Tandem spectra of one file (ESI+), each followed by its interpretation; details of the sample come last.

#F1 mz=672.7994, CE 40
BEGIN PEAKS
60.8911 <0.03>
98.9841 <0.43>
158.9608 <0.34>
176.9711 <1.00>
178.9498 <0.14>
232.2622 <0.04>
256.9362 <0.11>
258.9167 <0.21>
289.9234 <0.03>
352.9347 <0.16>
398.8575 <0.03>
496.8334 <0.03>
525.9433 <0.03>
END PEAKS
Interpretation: Reads as inorganic or metal-containing ion. RT 13.8 min.

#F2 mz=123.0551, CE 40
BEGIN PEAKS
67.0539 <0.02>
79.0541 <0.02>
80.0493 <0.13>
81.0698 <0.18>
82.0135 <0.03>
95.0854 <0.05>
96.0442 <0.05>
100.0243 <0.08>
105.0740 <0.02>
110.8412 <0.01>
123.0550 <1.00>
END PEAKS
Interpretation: Composition C6H7N2O+; not identified further. A better scan would help confirm this. The spectrum may be mixed. RT 13.8 min.

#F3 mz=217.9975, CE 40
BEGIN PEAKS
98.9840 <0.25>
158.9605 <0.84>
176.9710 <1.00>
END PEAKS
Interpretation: Best ion formula, uncertain: C3H10NO6P2+. Likely class: Organic phosphonic acids and derivatives. RT 13.8 min.
Peak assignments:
- m/z 176.9710 CH7O6P2+
- m/z 158.9605 CH5O5P2+

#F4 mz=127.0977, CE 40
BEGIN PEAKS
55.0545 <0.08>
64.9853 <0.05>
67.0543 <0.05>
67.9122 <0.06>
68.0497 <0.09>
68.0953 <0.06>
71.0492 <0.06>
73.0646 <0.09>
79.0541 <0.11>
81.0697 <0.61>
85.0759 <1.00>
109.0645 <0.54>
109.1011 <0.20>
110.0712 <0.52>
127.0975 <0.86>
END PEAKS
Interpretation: Best ion formula, uncertain: C5H11N4+. The call may need more than this one scan. The spectrum may be mixed. RT 13.9 min.
Peak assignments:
- m/z 127.0975 C5H11N4+ (precursor)
- m/z 110.0712 C5H8N3+
- m/z 85.0759 C4H9N2+
- m/z 68.0497 C4H6N+
Candidates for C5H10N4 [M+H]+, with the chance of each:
- 2-(3-cyanopropyl)guanidine, N#CCCCN=C(N)N (0.36)
- 5,6-dihydro-1H-pyridazine-2-carboximidamide, N=C(N)N1C=CCCN1 (0.03)
- not listed (0.61)

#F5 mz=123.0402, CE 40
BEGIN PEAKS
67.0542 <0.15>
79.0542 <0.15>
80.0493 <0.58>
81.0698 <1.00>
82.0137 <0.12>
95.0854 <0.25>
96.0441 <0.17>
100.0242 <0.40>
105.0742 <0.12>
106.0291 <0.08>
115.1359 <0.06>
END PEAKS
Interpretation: Small ions: 67.0542 C5H7+. No confident formula. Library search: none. The spectrum may be mixed. RT 13.9 min.

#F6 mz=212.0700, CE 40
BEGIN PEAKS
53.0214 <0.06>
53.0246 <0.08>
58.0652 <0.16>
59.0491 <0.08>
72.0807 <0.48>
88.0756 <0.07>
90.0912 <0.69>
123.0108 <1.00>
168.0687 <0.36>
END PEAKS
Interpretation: Small ions: 90.0912 C4H12NO+, 88.0756 C4H10NO+, 72.0807 C4H10N+, 59.0491 C3H7O+, 58.0652 C3H8N+. No confident formula. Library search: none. The spectrum may be mixed. RT 13.9 min.

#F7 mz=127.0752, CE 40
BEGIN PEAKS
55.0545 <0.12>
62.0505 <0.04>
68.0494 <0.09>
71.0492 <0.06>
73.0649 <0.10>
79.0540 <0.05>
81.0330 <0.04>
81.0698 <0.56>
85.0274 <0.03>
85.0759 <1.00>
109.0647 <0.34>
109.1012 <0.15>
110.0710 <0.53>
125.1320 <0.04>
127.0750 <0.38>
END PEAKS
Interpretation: Ion C7H11O2+, likely [M+H]+ of C7H10O2; structure open. The spectrum may be mixed. RT 13.9 min.

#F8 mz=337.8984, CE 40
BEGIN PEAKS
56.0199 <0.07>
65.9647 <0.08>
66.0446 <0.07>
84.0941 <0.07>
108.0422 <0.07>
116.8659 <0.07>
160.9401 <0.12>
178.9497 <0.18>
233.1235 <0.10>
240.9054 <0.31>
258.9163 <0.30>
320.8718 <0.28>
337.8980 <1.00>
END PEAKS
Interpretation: Reads as inorganic or metal-containing ion. RT 13.9 min.

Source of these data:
Mass spectrometer: Thermo Q Exactive HF-X Orbitrap
Sample metadata: run type: pooled QC; method: data-dependent MS/MS, positive mode; chromatography: HILIC; SeQuant ZIC- pHILIC (150 x 2.1mm,5um); material: Brain
Data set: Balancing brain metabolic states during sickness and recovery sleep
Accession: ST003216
